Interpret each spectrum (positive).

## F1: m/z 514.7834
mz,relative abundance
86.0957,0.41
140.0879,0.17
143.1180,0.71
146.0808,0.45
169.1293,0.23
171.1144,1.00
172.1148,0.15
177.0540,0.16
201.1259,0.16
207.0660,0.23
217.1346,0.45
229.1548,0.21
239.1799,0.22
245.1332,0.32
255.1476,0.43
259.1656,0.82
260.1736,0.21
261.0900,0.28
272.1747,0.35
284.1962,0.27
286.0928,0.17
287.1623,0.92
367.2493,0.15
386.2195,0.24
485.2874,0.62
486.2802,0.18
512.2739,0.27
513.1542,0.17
By mass alone: 146.0808 C6H12NO3+, 143.1180 C7H15N2O+, 86.0957 C5H12N+. It comes off at 3.5 min.

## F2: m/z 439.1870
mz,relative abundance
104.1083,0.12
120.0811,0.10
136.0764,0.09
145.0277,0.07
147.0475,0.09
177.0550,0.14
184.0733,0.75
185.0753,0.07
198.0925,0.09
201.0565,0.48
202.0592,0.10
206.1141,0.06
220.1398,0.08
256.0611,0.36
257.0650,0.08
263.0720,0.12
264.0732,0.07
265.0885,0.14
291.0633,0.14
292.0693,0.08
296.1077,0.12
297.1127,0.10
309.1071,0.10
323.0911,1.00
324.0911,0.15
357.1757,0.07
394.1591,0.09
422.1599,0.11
Mass differences fit NH3 to 422.1599. By mass alone: 120.0811 C8H10N+. It comes off at 3.6 min.

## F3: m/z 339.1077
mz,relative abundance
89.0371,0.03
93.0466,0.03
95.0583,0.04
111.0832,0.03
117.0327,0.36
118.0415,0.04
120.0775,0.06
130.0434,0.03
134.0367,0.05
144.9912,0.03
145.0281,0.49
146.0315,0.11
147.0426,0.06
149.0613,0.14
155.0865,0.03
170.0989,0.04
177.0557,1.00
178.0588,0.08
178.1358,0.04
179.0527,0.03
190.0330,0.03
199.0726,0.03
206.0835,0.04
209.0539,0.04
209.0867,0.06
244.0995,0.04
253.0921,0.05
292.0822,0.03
Composition C16H19O8+; not identified further. A better scan would help confirm this. It comes off at 3.6 min.

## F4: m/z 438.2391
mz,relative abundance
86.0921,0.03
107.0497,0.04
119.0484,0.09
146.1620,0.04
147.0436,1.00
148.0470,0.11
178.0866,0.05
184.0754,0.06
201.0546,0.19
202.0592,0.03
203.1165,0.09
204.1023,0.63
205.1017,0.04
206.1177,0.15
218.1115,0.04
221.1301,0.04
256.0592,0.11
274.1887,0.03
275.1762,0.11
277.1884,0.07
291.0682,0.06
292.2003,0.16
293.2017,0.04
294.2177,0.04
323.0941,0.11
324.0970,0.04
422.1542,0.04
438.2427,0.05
Tentatively Dicoumaroyl Spermidine, O=C(C=Cc1ccc(O)cc1)NCCCCNCCCNC(=O)C=Cc1ccc(O)cc1 or a related isomer (C25H31N3O4, [M+H]+). Confidence 0.58. It comes off at 3.7 min.
Possible structures for C25H31N3O4 [M+H]+ (probability): Dicoumaroyl Spermidine, O=C(C=Cc1ccc(O)cc1)NCCCCNCCCNC(=O)C=Cc1ccc(O)cc1: 0.27; O=C1CC(c2ccc(O)cc2)NCCCN(C(=O)C=Cc2ccc(O)cc2)CCCCN1: 0.11; O=C1CC(c2ccc(O)cc2)NCCCCN(C(=O)C=Cc2ccc(O)cc2)CCCN1 (in silico): 0.03; other: 0.59
Annotated peaks: m/z 107.0497 C7H7O+; m/z 119.0484 C8H7O+; m/z 147.0436 C9H7O2+; m/z 178.0866 C10H12NO2+; m/z 184.0754 C12H10NO+; m/z 201.0546 C12H9O3+; m/z 203.1165 C12H15N2O+; m/z 204.1023 C12H14NO2+; m/z 205.1017 C16H13+; m/z 206.1177 C12H16NO2+; m/z 256.0592 C14H10NO4+; m/z 292.2003 C16H26N3O2+; m/z 438.2427 C25H32N3O4+ precursor

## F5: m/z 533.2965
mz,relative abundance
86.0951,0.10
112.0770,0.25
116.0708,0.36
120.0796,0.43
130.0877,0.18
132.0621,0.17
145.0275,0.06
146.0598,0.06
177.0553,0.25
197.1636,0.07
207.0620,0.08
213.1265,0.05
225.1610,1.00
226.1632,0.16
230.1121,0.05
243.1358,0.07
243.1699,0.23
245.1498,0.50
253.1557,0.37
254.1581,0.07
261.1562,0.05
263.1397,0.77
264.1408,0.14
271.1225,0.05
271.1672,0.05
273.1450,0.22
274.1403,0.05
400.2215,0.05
Ion formula probably C27H41N4O7+. It comes off at 3.7 min.

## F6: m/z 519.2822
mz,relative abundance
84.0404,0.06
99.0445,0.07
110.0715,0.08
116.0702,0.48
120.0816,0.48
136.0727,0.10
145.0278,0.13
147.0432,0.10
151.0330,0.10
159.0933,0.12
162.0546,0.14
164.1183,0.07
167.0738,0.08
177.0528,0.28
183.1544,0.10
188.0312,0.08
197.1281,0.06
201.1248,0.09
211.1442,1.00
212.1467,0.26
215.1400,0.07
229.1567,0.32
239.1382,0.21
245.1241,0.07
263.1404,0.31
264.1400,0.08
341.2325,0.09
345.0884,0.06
Ion C26H39N4O7+, likely [M+H]+ of C26H38N4O7; structure open. Confidence 0.89. It comes off at 3.7 min.
Annotated peaks: m/z 99.0445 C5H7O2+; m/z 110.0715 C5H8N3+; m/z 116.0702 C5H10NO2+; m/z 145.0278 C9H5O2+; m/z 147.0432 C9H7O2+; m/z 162.0546 C9H8NO2+; m/z 164.1183 C9H14N3+; m/z 177.0528 C8H7N3O2+•; m/z 197.1281 C10H17N2O2+; m/z 211.1442 C11H19N2O2+; m/z 229.1567 C14H19N3+•; m/z 239.1382 C12H19N2O3+; m/z 245.1241 C9H17N4O4+; m/z 263.1404 C17H17N3+•

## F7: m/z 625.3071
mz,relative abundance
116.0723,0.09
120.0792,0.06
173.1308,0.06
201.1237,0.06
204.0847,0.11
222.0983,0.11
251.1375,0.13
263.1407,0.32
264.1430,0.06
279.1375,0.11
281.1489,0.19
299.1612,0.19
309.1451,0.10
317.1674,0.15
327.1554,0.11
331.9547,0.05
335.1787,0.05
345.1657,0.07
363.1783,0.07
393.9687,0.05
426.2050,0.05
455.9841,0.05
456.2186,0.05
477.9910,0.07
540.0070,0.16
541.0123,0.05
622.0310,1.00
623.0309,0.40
Ion C29H45N4O11+, likely [M+H]+ of C29H44N4O11; structure open. Some main peaks are unassigned, so the spectrum may be mixed. It comes off at 3.8 min.

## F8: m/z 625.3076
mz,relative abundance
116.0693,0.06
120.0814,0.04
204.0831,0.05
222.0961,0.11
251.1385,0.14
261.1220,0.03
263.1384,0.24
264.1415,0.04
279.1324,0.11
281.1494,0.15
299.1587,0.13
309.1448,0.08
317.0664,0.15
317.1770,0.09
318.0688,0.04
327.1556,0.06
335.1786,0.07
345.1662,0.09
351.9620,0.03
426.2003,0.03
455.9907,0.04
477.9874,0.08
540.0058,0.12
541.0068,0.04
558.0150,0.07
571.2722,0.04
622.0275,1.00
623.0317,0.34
Ion C29H45N4O11+, likely [M+H]+ of C29H44N4O11; structure open. Some main peaks are unassigned, so the spectrum may be mixed. It comes off at 3.8 min.

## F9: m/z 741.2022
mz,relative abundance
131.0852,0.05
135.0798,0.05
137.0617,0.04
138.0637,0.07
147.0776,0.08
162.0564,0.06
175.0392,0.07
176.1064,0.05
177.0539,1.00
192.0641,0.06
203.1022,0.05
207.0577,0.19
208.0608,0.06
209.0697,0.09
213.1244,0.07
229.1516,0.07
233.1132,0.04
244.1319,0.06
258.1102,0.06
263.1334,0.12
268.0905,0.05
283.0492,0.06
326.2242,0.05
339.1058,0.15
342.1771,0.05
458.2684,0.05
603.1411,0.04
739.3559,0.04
Ion C36H37O17+, likely [M+H]+ of C36H36O17; structure open. A better scan would help confirm this. Confidence 0.73. It comes off at 3.8 min.
Annotated peaks: m/z 131.0852 C10H11+; m/z 135.0798 C9H11O+; m/z 175.0392 C10H7O3+; m/z 177.0539 C10H9O3+; m/z 339.1058 C16H19O8+

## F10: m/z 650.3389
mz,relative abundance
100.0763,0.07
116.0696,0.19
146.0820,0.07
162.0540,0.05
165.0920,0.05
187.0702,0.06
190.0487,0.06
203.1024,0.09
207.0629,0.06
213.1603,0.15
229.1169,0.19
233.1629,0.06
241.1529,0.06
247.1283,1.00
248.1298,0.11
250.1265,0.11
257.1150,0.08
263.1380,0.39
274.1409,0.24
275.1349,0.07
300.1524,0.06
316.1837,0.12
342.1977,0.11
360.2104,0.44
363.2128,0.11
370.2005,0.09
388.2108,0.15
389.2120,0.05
Ion C31H48N5O10+, likely [M+H]+ of C31H47N5O10; structure open. Confidence 0.78. It comes off at 3.9 min.
Annotated peaks: m/z 100.0763 C5H10NO+; m/z 116.0696 C5H10NO2+; m/z 162.0540 C9H8NO2+; m/z 187.0702 C7H11N2O4+; m/z 190.0487 C10H8NO3+; m/z 203.1024 C8H15N2O4+; m/z 213.1603 C11H21N2O2+; m/z 247.1283 C10H19N2O5+; m/z 263.1380 C14H19N2O3+; m/z 275.1349 C10H19N4O5+; m/z 342.1977 C11H28N5O7+; m/z 363.2128 C16H31N2O7+; m/z 370.2005 C22H28NO4+; m/z 388.2108 C22H30NO5+

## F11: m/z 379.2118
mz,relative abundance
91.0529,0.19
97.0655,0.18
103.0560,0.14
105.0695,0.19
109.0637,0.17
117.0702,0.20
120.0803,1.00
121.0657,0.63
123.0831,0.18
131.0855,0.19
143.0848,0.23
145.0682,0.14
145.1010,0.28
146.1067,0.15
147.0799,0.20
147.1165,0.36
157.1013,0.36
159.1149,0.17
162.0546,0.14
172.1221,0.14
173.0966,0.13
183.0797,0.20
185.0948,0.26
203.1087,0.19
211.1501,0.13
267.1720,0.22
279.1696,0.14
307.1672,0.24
By mass alone: 157.1013 C12H13+, 147.1165 C11H15+, 145.1010 C11H13+, 143.0848 C11H11+, 131.0855 C10H11+, 120.0803 C8H10N+, 117.0702 C9H9+, 105.0695 C8H9+. It comes off at 3.9 min.

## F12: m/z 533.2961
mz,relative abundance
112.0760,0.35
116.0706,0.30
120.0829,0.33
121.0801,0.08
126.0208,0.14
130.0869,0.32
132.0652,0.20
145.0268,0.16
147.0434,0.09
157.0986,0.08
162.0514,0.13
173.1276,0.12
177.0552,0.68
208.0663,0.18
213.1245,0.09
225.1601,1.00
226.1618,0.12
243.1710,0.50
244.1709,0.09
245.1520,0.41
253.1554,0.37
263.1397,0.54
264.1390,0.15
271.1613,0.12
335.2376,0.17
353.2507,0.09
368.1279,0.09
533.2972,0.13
Ion formula probably C27H41N4O7+. Confidence 0.73. It comes off at 3.9 min.
Annotated peaks: m/z 112.0760 C6H10NO+; m/z 116.0706 C5H10NO2+; m/z 130.0869 C6H12NO2+; m/z 132.0652 C5H10NO3+; m/z 147.0434 C9H7O2+; m/z 162.0514 C4H8N3O4+; m/z 173.1276 C8H17N2O2+; m/z 177.0552 C10H9O3+; m/z 225.1601 C12H21N2O2+; m/z 245.1520 C14H19N3O+•; m/z 271.1613 C8H23N4O6+; m/z 335.2376 C24H31O+; m/z 533.2972 C27H41N4O7+ precursor

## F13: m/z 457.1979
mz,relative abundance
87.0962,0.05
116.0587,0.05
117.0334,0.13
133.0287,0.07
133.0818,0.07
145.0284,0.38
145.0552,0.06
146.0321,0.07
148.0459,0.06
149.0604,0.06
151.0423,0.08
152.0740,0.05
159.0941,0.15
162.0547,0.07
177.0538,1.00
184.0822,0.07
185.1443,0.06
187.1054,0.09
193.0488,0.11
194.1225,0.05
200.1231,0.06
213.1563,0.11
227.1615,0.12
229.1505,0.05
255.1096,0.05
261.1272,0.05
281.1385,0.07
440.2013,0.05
Ion C24H29N2O7+, likely [M+H]+ of C24H28N2O7; structure open. A better scan would help confirm this. Confidence 0.75. It comes off at 4.1 min.
Annotated peaks: m/z 117.0334 C8H5O+; m/z 133.0287 C8H5O2+; m/z 145.0284 C9H5O2+; m/z 149.0604 C9H9O2+; m/z 162.0547 C9H8NO2+; m/z 177.0538 C10H9O3+; m/z 184.0822 C5H14NO6+; m/z 193.0488 C10H9O4+; m/z 261.1272 C19H17O+; m/z 281.1385 C15H21O5+

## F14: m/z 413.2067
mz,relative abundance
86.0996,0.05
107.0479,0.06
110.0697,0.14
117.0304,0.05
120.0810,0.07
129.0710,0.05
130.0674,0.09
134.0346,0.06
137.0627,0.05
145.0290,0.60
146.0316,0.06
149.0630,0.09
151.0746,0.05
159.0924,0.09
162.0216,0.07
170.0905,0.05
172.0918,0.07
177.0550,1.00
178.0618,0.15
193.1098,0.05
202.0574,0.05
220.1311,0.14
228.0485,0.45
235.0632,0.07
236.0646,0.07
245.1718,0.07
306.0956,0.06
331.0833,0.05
Ion C23H29N2O5+, likely [M+H]+ of C23H28N2O5; structure open. Confidence 0.80. It comes off at 4.2 min.
Annotated peaks: m/z 120.0810 C8H10N+; m/z 145.0290 C9H5O2+; m/z 151.0746 C9H11O2+; m/z 177.0550 C10H9O3+; m/z 178.0618 C10H10O3+•

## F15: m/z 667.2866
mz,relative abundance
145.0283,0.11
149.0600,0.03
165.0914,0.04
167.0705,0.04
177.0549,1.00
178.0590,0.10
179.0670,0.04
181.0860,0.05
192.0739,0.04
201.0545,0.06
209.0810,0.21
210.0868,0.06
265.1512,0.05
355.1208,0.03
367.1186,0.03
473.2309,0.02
Ion formula probably C35H43N2O11+. Confidence 0.75. It comes off at 4.3 min.
Annotated peaks: m/z 145.0283 C9H5O2+; m/z 165.0914 C10H13O2+; m/z 177.0549 C10H9O3+; m/z 181.0860 C10H13O3+; m/z 201.0545 C12H9O3+; m/z 209.0810 C11H13O4+

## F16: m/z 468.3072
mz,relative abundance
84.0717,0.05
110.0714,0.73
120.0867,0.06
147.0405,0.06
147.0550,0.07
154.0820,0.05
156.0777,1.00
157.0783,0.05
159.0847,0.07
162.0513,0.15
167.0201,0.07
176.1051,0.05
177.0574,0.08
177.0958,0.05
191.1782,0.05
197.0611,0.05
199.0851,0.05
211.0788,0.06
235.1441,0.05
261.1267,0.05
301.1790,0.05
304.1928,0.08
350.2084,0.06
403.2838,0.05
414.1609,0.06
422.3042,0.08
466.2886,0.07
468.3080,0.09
Ion formula probably C24H42N3O6+. Class: Carboxylic acids and derivatives. Confidence 0.80. It comes off at 4.3 min.
Possible structures for C24H41N3O6 [M+H]+ (probability): CCCCCCCCC1OOC(CCCCCCCC(=O)NC(Cc2cnc[nH]2)C(=O)O)O1 (in silico): 0.11; other: 0.89
Annotated peaks: m/z 110.0714 C5H8N3+; m/z 147.0405 C4H7N2O4+; m/z 147.0550 C8H7N2O+; m/z 154.0820 C3H12N3O4+; m/z 162.0513 C4H8N3O4+; m/z 191.1782 C14H23+; m/z 235.1441 C13H19N2O2+; m/z 468.3080 C24H42N3O6+ precursor

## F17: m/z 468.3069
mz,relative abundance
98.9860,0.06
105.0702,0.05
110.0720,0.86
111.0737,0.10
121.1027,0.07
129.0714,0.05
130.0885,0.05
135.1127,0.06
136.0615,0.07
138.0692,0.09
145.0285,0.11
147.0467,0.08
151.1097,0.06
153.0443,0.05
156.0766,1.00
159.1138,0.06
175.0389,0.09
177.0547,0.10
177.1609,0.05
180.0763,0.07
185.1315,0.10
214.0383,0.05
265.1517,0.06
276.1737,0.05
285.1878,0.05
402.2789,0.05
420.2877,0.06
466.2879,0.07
Ion formula probably C24H42N3O6+. Confidence 0.75. It comes off at 4.3 min.
Possible structures for C24H41N3O6 [M+H]+ (probability): CCCCCCCCC1OOC(CCCCCCCC(=O)NC(Cc2cnc[nH]2)C(=O)O)O1 (in silico): 0.11; other: 0.89
Annotated peaks: m/z 105.0702 C8H9+; m/z 135.1127 C5H15N2O2+; m/z 145.0285 C9H5O2+; m/z 156.0766 C6H10N3O2+; m/z 175.0389 C10H7O3+; m/z 177.0547 C10H9O3+; m/z 180.0763 C8H10N3O2+; m/z 185.1315 C14H17+

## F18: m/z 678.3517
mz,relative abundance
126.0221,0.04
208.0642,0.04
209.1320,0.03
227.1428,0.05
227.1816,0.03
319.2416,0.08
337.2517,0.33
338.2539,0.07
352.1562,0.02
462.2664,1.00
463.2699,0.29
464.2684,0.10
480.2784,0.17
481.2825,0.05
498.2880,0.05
Ion C32H56NO12S+, likely [M+H]+ of C32H55NO12S; structure open. It comes off at 4.3 min.

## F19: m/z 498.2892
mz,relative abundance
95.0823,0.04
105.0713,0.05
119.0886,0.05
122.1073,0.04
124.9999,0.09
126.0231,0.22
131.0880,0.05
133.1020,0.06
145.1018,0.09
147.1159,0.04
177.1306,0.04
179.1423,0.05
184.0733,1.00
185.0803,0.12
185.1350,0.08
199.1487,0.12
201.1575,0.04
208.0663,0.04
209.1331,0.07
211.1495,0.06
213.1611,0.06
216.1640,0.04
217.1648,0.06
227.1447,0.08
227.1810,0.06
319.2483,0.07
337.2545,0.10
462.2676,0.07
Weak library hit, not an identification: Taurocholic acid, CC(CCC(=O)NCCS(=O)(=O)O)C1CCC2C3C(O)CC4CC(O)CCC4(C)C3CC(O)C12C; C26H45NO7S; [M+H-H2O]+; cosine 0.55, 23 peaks. It comes off at 4.3 min.

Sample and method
Sample origin: Mus musculus
MS platform: maXis
Study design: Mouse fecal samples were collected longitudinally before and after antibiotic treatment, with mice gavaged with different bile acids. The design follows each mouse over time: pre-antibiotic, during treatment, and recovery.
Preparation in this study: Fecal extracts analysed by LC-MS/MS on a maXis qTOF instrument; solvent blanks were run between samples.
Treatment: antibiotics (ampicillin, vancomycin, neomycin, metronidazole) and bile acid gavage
Time: 48 hours
Material: feces
Method: maXis qTOF, LC-MS/MS
Title: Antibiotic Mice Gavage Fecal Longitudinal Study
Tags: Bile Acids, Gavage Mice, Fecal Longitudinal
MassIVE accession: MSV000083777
